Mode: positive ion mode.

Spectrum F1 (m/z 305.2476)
119.084, 291 C9H11+
122.105, 163
131.084, 160 C10H11+
135.116, 350 C10H15+
145.102, 267 C11H13+
147.119, 163 C11H15+
159.116, 162 C12H15+
201.164, 229 C15H21+
269.229, 230 C20H29+
285.222, 999
286.219, 208
287.235, 288 C20H31O+
303.228, 401
305.247, 217 C20H33O2+ (precursor)
Annotation: Composition C20H33O2+; not identified further. RT 700 s.

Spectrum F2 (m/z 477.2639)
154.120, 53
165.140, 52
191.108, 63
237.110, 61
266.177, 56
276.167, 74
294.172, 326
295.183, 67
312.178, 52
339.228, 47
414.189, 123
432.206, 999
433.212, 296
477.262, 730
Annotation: Precursor loses C2H7N to 432.206. Low-mass fragments fit 165.140 C10H17N2+. Formula: undetermined. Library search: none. RT 483 s.

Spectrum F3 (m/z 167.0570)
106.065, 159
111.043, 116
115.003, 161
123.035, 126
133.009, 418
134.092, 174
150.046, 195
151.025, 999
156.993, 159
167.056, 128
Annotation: Ion formula probably C5H11O6+. This scan alone may not settle the call. Much of the strong signal is not assigned to this ion. RT 518 s.

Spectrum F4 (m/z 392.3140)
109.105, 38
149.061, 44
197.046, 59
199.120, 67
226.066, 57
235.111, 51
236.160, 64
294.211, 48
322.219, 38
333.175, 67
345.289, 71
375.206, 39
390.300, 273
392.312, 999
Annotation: Candidate ion formulas, none certain: C24H42NO3+, score 0.14. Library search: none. RT 694 s.

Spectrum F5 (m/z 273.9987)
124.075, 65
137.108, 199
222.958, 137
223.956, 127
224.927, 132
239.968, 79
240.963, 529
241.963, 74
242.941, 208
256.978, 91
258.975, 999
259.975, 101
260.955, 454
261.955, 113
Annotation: Reads as inorganic or metal-containing ion. RT 477 s.

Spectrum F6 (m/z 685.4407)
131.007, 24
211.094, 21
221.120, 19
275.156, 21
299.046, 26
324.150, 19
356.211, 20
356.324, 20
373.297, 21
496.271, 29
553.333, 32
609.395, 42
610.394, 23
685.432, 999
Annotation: Ion formula probably C42H63NaO4P+. This ion alone may not settle the call. RT 758 s.

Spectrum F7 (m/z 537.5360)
254.249, 29
281.294, 120 C18H37N2+
282.279, 999 C18H36NO+
283.283, 210
284.288, 24
299.305, 143 C18H39N2O+
300.310, 30
310.314, 35
311.310, 11
Annotation: Tentatively N-[2-(hexadecanoylamino)ethyl]hexadecanamide, CCCCCCCCCCCCCCCC(=O)NCCNC(=O)CCCCCCCCCCCCCCC or a related isomer (C34H68N2O2, [M+H]+). RT 740 s.
Candidates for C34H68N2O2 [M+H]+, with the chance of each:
0.68 N-[2-(hexadecanoylamino)ethyl]hexadecanamide, CCCCCCCCCCCCCCCC(=O)NCCNC(=O)CCCCCCCCCCCCCCC
0.32 none of these

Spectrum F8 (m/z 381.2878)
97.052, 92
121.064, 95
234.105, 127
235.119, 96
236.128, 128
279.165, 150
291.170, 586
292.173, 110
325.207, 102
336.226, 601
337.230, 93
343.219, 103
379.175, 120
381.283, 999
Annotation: Ion formula probably C20H37N4O3+. This scan alone may not settle the call. RT 701 s.

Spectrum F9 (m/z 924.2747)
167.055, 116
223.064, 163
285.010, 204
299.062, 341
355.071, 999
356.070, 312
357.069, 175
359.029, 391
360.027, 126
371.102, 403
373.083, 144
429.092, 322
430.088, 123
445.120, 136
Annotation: Reads as siloxane background ion. RT 673 s.

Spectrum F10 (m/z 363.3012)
109.100, 56 C8H13+
149.112, 70
154.046, 56
185.131, 50 C14H17+
219.185, 71 C14H23N2+
220.212, 49
252.257, 60
265.186, 63
284.104, 52
317.276, 55
317.298, 78 C21H37N2+
345.290, 691 C22H37N2O+
346.281, 67
363.299, 999 C22H39N2O2+ (precursor)
Annotation: Ion formula probably C22H39N2O2+. RT 739 s.

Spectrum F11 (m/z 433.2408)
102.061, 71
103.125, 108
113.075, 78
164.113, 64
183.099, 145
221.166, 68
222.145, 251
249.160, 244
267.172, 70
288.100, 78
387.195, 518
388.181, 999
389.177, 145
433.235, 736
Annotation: Precursor loses C2H7N to 388.181, C2H6O to 387.195. Formula: undetermined. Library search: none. RT 480 s.

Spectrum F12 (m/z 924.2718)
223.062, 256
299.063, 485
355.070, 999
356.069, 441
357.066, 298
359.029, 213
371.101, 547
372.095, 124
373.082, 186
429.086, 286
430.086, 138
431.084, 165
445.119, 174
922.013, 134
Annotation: Reads as siloxane background ion. RT 657 s.

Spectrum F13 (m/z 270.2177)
101.079, 50
111.118, 52 C8H15+
121.097, 64 C4H13N2O2+
126.094, 93
138.095, 54
140.102, 90
167.119, 107 C9H15N2O+
168.104, 219
179.108, 50
207.151, 128 C12H19N2O+
208.152, 94
224.125, 151
225.159, 999 C12H21N2O2+
226.155, 178 C11H20N3O2+
Annotation: Ion formula probably C14H28N3O2+. This scan alone may not settle the call. RT 709 s.

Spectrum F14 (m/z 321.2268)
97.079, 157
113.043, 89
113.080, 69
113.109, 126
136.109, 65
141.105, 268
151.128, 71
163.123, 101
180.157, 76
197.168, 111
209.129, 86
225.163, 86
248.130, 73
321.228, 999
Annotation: Low-mass fragments fit 113.109 C6H13N2+. Formula: undetermined. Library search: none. RT 486 s.

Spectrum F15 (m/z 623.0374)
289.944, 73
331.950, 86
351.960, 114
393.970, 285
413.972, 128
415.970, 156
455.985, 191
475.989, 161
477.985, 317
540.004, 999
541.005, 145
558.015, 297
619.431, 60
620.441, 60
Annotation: Reads as inorganic or metal-containing ion. This scan alone may not settle the call. RT 714 s.

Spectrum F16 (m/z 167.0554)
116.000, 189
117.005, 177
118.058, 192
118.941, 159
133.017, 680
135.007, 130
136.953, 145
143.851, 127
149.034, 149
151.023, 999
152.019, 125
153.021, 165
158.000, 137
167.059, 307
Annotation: Ion formula probably C5H11O6+. This scan alone may not settle the call. Much of the strong signal is not assigned to this ion. RT 514 s.

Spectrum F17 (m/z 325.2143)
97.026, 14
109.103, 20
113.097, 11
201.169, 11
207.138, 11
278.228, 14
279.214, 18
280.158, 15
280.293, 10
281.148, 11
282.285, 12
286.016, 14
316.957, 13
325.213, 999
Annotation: Composition C20H30NaO2+; not identified further. This ion alone may not settle the call. RT 694 s.

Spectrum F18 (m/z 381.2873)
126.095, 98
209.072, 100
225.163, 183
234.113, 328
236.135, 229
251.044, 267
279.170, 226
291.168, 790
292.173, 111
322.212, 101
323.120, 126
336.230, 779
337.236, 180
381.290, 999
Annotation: Ion formula probably C20H37N4O3+. This scan alone may not settle the call. RT 707 s.

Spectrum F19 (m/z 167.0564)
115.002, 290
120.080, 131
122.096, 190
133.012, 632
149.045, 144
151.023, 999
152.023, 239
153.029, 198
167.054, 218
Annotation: Precursor loses H2O to 149.045. Formula: undetermined. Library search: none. RT 522 s.

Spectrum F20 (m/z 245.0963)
95.050, 72 C6H7O+
119.075, 71
125.074, 152
151.035, 74
153.068, 98 C4H13N2O2S+
153.131, 83
163.119, 72
167.874, 68
181.097, 999 C9H13N2O2+
183.112, 307 C9H15N2O2+
209.022, 89
210.031, 102
227.034, 355
228.044, 78
Annotation: Tentatively Cyclo(L-Pro-OMet), C[S+]([O-])CCC1NC(=O)C2CCCN2C1=O or a related isomer (C10H16N2O3S, [M+H]+). Likely class: Carboxylic acids and derivatives. This scan alone may not settle the call. RT 476 s.
Candidates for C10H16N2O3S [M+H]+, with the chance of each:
0.57 Cyclo(L-Pro-OMet), C[S+]([O-])CCC1NC(=O)C2CCCN2C1=O
0.43 none of these

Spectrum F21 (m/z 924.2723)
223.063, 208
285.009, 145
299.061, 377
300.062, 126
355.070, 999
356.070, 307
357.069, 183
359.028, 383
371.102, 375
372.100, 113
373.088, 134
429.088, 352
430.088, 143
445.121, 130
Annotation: Reads as siloxane background ion. RT 684 s.

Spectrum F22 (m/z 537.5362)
254.247, 29
281.296, 167 C18H37N2+
282.278, 999 C18H36NO+
283.027, 28
283.282, 222
284.288, 21
285.045, 24
299.064, 24
299.304, 186 C18H39N2O+
300.310, 48
310.321, 15
447.314, 14
461.281, 30
462.273, 14
Annotation: Tentatively N-[2-(hexadecanoylamino)ethyl]hexadecanamide, CCCCCCCCCCCCCCCC(=O)NCCNC(=O)CCCCCCCCCCCCCCC or a related isomer (C34H68N2O2, [M+H]+). RT 729 s.
Candidates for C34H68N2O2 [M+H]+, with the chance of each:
0.66 N-[2-(hexadecanoylamino)ethyl]hexadecanamide, CCCCCCCCCCCCCCCC(=O)NCCNC(=O)CCCCCCCCCCCCCCC
0.34 none of these

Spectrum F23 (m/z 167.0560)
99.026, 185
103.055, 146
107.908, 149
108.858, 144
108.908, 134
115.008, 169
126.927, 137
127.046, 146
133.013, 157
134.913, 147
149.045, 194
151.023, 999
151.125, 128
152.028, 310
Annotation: Ion formula probably C5H11O6+. This scan alone may not settle the call. Much of the strong signal is not assigned to this ion. RT 521 s.

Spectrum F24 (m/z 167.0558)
97.082, 79
107.067, 74
111.057, 75
112.915, 63
115.001, 142 C4H3O4+
133.013, 530 C4H5O5+
134.015, 74
137.076, 72
138.988, 89
149.043, 184 C5H9O5+
151.025, 999 C4H7O6+
152.024, 179
153.016, 86
167.053, 248 C5H11O6+ (precursor)
Annotation: Likely formula C5H10O6 ([M+H]+, ion C5H11O6+). This scan alone may not settle the call. RT 543 s.

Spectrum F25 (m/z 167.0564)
106.996, 93
110.106, 66
117.004, 87
120.966, 88
125.069, 245
132.050, 75
133.015, 426 C4H5O5+
135.010, 67
149.041, 106
151.024, 999 C4H7O6+
152.029, 149
153.023, 152
165.067, 80
167.053, 117 C5H11O6+ (precursor)
Annotation: Ion formula probably C5H11O6+. This scan alone may not settle the call. RT 545 s.

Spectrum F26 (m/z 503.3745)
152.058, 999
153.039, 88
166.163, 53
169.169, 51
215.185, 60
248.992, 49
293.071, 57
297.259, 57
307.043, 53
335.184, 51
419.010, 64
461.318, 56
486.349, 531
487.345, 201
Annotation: Precursor loses NH3 to 486.349. Low-mass fragments fit 169.169 C10H21N2+. Formula: undetermined. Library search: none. RT 629 s.

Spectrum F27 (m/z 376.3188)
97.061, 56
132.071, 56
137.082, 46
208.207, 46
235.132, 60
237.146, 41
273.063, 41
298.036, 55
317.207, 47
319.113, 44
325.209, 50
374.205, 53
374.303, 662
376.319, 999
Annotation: Candidate ion formulas, none certain: C24H42NO2+, score 0.27. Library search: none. RT 732 s.

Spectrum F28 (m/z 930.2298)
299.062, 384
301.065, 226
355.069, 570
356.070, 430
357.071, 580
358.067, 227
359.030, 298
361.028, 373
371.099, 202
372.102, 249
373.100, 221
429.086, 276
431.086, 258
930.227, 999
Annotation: Reads as siloxane background ion. This scan alone may not settle the call. RT 678 s.

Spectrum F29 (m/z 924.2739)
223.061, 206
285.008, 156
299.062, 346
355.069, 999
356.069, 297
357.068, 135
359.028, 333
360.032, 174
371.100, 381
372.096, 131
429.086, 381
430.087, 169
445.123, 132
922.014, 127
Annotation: Reads as siloxane background ion. RT 663 s.

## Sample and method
Species named by the depositors: Colostethus panamansis
Instrument: maXis
Setting: ventral skin
Medium: R2A broth
Extract: ethyl acetate
Project: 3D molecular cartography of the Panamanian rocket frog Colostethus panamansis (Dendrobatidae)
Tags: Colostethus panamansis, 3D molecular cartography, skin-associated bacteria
